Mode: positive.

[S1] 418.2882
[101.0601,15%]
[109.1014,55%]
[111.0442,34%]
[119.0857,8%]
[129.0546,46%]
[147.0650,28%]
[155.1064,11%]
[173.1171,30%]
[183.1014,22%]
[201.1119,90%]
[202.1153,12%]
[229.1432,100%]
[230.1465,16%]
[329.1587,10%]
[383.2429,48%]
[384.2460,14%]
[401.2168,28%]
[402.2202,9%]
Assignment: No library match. No confident formula. Fragments with one fitting formula: 119.0857 C9H11+, 111.0442 C6H7O2+, 109.1014 C8H13+, 101.0601 C5H9O2+. Eluted at 285 s.

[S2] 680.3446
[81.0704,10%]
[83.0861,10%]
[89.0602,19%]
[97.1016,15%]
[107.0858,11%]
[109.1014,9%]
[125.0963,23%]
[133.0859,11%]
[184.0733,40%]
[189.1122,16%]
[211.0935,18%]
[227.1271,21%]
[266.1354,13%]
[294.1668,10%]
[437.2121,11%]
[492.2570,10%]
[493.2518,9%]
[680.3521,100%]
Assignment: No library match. No confident formula. Fragments with one fitting formula: 125.0963 C8H13O+, 109.1014 C8H13+, 107.0858 C8H11+, 97.1016 C7H13+, 89.0602 C4H9O2+, 83.0861 C6H11+, 81.0704 C6H9+. Eluted at 298 s.

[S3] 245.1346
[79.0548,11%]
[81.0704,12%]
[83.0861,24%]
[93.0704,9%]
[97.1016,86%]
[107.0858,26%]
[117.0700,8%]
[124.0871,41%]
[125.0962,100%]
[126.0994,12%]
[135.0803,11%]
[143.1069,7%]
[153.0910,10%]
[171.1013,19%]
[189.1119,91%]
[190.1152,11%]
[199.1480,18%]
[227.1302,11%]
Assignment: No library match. No confident formula. Fragments with one fitting formula: 117.0700 C9H9+, 107.0858 C8H11+, 93.0704 C7H9+, 83.0861 C6H11+, 81.0704 C6H9+, 79.0548 C6H7+. Eluted at 238 s.

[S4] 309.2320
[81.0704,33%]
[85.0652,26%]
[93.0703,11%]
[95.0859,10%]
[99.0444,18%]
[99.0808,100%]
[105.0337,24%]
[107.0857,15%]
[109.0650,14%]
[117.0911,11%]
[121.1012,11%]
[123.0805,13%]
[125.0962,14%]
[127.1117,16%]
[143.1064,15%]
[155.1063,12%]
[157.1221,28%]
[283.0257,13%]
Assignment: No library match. No confident formula. Fragments with one fitting formula: 121.1012 C9H13+, 117.0911 C6H13O2+, 109.0650 C7H9O+, 107.0857 C8H11+, 99.0808 C6H11O+, 99.0444 C5H7O2+, 95.0859 C7H11+, 93.0703 C7H9+, 85.0652 C5H9O+, 81.0704 C6H9+. Eluted at 180 s.

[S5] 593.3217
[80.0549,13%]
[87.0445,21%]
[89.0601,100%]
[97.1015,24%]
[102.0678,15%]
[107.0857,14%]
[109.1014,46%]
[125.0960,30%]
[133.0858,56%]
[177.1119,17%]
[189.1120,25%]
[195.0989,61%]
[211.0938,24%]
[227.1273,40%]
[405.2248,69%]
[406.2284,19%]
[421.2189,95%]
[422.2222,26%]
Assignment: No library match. No confident formula. Fragments with one fitting formula: 109.1014 C8H13+, 107.0857 C8H11+, 97.1015 C7H13+, 89.0601 C4H9O2+, 87.0445 C4H7O2+. Eluted at 316 s.

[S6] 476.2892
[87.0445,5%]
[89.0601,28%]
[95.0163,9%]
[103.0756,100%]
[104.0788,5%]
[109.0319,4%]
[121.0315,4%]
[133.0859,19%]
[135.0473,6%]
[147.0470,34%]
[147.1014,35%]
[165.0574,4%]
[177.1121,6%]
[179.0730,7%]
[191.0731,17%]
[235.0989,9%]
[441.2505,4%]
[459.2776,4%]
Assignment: Tentative composition C20H46NO9S+. Estimated probability 0.69. Eluted at 160 s.
Peak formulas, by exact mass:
177.1121: C8H17O4+
147.1014: C7H15O3+
147.0470: C6H11O2S+
135.0473: C5H11O2S+
103.0756: C5H11O2+
95.0163: C2H7O2S+
89.0601: C4H9O2+
87.0445: C4H7O2+

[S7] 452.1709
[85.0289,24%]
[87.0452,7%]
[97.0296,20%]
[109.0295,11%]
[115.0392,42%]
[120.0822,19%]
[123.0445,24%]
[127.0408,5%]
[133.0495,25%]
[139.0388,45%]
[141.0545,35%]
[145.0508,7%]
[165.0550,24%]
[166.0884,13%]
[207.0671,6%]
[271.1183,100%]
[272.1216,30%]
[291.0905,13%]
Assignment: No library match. No confident formula. Fragments with one fitting formula: 123.0445 C7H7O2+, 115.0392 C5H7O3+, 85.0289 C4H5O2+. Eluted at 36 s.

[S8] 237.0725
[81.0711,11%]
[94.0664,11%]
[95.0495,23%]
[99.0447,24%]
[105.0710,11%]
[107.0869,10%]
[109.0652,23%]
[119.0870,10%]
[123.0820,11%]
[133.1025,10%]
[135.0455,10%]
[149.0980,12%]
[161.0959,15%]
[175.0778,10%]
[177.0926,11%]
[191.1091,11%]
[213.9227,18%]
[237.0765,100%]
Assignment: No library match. No confident formula. Fragments with one fitting formula: 109.0652 C7H9O+, 99.0447 C5H7O2+, 95.0495 C6H7O+. Eluted at 123 s.

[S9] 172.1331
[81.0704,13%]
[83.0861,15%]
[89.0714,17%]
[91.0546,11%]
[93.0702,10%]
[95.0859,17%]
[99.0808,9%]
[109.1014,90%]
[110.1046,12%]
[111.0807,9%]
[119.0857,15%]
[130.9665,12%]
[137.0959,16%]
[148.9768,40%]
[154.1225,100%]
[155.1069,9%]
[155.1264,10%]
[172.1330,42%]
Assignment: Ion C9H18NO2+, likely [M+H]+ of C9H17NO2; structure open. Estimated probability 0.78. Eluted at 137 s.
Peak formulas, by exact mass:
172.1330: precursor
155.1069: C9H15O2+ (NH3 lost)
154.1225: C9H16NO+ (H2O lost)
137.0959: C9H13O+ (H2O + NH3 lost)
119.0857: C9H11+ (2 H2O + NH3 lost)
111.0807: C7H11O+ (C2H7NO lost)
109.1014: C8H13+ (CH5NO2 lost)
99.0808: C6H11O+ (C3H7NO lost)
95.0859: C7H11+ (C2H7NO2 lost)
93.0702: C7H9+ (C2H9NO2 lost)
91.0546: C7H7+ (C2H11NO2 lost)
83.0861: C6H11+ (C3H7NO2 lost)
81.0704: C6H9+ (C3H9NO2 lost)

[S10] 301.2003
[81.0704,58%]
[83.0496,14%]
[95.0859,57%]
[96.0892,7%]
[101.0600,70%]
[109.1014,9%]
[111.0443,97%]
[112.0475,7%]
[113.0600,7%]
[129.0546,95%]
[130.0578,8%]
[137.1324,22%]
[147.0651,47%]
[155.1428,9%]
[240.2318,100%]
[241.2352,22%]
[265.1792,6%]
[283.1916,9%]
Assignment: Ion formula C16H29O5+; adduct and structure open. Estimated probability 0.98. Eluted at 285 s.
Peak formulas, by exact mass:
283.1916: C16H27O4+ (H2O lost)
265.1792: C16H25O3+ (2 H2O lost)
155.1428: C10H19O+ (C6H10O4 lost)
147.0651: C6H11O4+ (C10H18O lost)
137.1324: C10H17+ (C6H12O5 lost)
129.0546: C6H9O3+ (C10H20O2 lost)
113.0600: C6H9O2+ (C10H20O3 lost)
111.0443: C6H7O2+ (C10H22O3 lost)
109.1014: C8H13+ (C8H16O5 lost)
101.0600: C5H9O2+
95.0859: C7H11+
83.0496: C5H7O+
81.0704: C6H9+

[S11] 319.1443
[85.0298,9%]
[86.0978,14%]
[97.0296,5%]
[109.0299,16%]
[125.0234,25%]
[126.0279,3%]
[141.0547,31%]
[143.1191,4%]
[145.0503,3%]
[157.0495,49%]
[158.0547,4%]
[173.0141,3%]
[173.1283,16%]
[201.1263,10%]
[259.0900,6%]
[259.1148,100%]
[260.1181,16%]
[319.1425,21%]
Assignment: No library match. No confident formula. Eluted at 36 s.

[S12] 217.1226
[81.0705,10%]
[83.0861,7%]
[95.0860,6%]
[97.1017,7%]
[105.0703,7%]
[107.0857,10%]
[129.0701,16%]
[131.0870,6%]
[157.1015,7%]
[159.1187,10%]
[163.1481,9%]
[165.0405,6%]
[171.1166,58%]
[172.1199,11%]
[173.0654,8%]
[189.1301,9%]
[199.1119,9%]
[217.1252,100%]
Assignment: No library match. Tentative formulas, best first: C14H17O2+, score 0.94. Assuming C14H17O2+: fragments: 199.1119 C14H15O+, 171.1166 C13H15+, 157.1015 C12H13+, 129.0701 C10H9+, 107.0857 C8H11+, 105.0703 C8H9+, 97.1017 C7H13+, 95.0860 C7H11+, 83.0861 C6H11+, 81.0705 C6H9+. Losses from the precursor: H2O to 199.1119, CH2O2 to 171.1166, C2H4O2 to 157.1015. Eluted at 207 s.

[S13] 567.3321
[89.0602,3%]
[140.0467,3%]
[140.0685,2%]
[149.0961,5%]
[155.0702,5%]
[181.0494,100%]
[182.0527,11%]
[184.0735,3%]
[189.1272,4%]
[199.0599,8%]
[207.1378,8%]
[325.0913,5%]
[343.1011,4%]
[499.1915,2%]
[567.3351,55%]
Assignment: Ion C25H52NaO12+, likely [M+Na]+ of C25H52O12; structure open. This ion alone may not settle the call. Estimated probability 0.85. Eluted at 175 s.
Peak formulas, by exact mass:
567.3351: precursor
207.1378: C13H19O2+
199.0599: C9H11O5+
189.1272: C13H17O+
181.0494: C9H9O4+
155.0702: C8H11O3+
149.0961: C10H13O+

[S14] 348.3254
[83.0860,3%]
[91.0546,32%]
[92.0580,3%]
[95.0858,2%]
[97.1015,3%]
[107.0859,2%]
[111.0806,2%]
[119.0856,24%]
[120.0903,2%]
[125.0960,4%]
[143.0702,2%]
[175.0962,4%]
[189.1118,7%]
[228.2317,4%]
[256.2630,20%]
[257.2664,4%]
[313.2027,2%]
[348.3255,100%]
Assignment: Ion C23H42NO+, likely [M]+ of C23H42NO; structure open. Estimated probability 0.75. Eluted at 269 s.
Peak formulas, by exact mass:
348.3255: precursor
256.2630: C16H34NO+ (C7H8 lost)
228.2317: C14H30NO+ (C9H12 lost)
125.0960: C8H13O+
119.0856: C9H11+
111.0806: C7H11O+
107.0859: C8H11+
97.1015: C7H13+
95.0858: C7H11+
91.0546: C7H7+
83.0860: C6H11+

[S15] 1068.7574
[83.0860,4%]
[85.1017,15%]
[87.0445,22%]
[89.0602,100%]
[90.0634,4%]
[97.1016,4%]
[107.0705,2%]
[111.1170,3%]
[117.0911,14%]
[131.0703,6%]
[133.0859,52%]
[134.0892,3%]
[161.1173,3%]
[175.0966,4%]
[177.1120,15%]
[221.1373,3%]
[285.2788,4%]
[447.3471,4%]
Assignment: [M+NH4]+ of C52H106O20; a weak lead is CCCCCCCCCCCCCCOCCOCCOCCOCCOCCOCCOCCOCCOCCOCCOCCOCCOCCOCCOCCOCCOCCOCCOCCO or something close to it. Estimated probability 0.51. Eluted at 341 s.
Peak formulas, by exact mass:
447.3471: C28H47O4+
285.2788: C18H37O2+
177.1120: C8H17O4+
131.0703: C6H11O3+
117.0911: C6H13O2+
97.1016: C7H13+
89.0602: C4H9O2+
87.0445: C4H7O2+
85.1017: C6H13+
83.0860: C6H11+
Candidates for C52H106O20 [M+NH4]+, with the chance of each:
CCCCCCCCCCCCCCOCCOCCOCCOCCOCCOCCOCCOCCOCCOCCOCCOCCOCCOCCOCCOCCOCCOCCOCCO 34%
other 66%

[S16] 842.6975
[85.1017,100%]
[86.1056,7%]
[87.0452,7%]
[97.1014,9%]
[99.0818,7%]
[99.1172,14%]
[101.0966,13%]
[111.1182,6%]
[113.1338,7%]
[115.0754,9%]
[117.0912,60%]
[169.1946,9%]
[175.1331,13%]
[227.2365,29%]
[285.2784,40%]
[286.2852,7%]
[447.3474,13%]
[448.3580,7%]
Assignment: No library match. No confident formula. Fragments with one fitting formula: 169.1946 C12H25+, 117.0912 C6H13O2+, 115.0754 C6H11O2+, 101.0966 C6H13O+, 99.1172 C7H15+, 97.1014 C7H13+, 85.1017 C6H13+. Eluted at 428 s.

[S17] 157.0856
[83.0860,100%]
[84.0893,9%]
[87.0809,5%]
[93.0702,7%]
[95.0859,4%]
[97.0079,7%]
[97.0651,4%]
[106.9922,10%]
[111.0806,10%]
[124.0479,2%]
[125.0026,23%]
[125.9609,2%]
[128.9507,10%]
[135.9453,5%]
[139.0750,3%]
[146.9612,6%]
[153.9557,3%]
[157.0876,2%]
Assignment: Ion C8H13O3+, likely [M+H]+ of C8H12O3; structure open. Estimated probability 0.87. Eluted at 143 s.
Peak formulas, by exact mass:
157.0876: precursor
111.0806: C7H11O+ (CH2O2 lost)
97.0651: C6H9O+ (C2H4O2 lost)
95.0859: C7H11+ (CH2O3 lost)
93.0702: C7H9+ (CH2O2 + H2O lost)
87.0809: C5H11O+ (C3H2O2 lost)
83.0860: C6H11+ (C2H2O3 lost)

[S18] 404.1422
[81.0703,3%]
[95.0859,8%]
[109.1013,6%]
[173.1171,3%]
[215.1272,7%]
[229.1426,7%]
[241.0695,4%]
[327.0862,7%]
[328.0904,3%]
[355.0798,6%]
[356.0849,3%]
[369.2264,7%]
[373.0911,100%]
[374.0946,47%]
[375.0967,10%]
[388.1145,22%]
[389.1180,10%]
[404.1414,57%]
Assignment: Ion C21H23O8+, likely [M+H]+ of C21H22O8; structure open. What was isolated is the M+1 isotope of that ion. Estimated probability 0.93. Eluted at 263 s.

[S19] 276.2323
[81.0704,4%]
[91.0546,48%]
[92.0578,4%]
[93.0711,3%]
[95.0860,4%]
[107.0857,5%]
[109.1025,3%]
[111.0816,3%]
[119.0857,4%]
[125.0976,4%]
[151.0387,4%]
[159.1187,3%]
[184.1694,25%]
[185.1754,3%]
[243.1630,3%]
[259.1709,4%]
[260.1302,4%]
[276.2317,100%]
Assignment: Tentative composition C18H30NO+. This ion alone may not settle the call. Estimated probability 0.73. Eluted at 192 s.
Peak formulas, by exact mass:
276.2317: precursor
184.1694: C11H22NO+ (C7H8 lost)
119.0857: C9H11+ (C9H19NO lost)
107.0857: C8H11+ (C10H19NO lost)
95.0860: C7H11+ (C11H19NO lost)
91.0546: C7H7+ (C11H23NO lost)
81.0704: C6H9+ (C12H21NO lost)

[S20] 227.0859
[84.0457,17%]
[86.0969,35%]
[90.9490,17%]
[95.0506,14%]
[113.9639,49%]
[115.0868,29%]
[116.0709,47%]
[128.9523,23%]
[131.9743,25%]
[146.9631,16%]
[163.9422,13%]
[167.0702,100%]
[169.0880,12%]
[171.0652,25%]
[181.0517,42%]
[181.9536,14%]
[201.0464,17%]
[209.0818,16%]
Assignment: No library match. No confident formula. Fragments with one fitting formula: 116.0709 C5H10NO2+, 115.0868 C5H11N2O+, 86.0969 C5H12N+. Eluted at 41 s.

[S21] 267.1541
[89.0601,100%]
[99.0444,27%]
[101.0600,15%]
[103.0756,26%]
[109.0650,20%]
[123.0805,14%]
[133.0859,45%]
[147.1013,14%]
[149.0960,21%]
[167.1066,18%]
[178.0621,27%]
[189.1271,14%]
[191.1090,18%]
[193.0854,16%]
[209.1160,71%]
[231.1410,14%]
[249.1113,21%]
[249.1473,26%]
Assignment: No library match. No confident formula. Fragments with one fitting formula: 123.0805 C8H11O+, 109.0650 C7H9O+, 103.0756 C5H11O2+, 101.0600 C5H9O2+, 89.0601 C4H9O2+. Eluted at 123 s.

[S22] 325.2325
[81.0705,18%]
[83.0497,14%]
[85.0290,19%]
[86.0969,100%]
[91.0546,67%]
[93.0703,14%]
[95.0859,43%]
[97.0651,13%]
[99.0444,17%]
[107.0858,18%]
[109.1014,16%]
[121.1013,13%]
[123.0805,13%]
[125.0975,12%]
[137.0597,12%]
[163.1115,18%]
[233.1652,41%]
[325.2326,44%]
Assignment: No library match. No confident formula. Fragments with one fitting formula: 123.0805 C8H11O+, 121.1013 C9H13+, 109.1014 C8H13+, 107.0858 C8H11+, 99.0444 C5H7O2+, 97.0651 C6H9O+, 95.0859 C7H11+, 93.0703 C7H9+, 91.0546 C7H7+, 86.0969 C5H12N+, 85.0290 C4H5O2+, 83.0497 C5H7O+, 81.0705 C6H9+. Eluted at 211 s.

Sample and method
Listed for the study as a whole: Homo sapiens, environmental samples
Instrument: Orbitrap (Q-Exactive)
Preparation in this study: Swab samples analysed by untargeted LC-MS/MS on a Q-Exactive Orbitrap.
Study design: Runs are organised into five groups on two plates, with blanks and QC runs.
Material: swab
Repository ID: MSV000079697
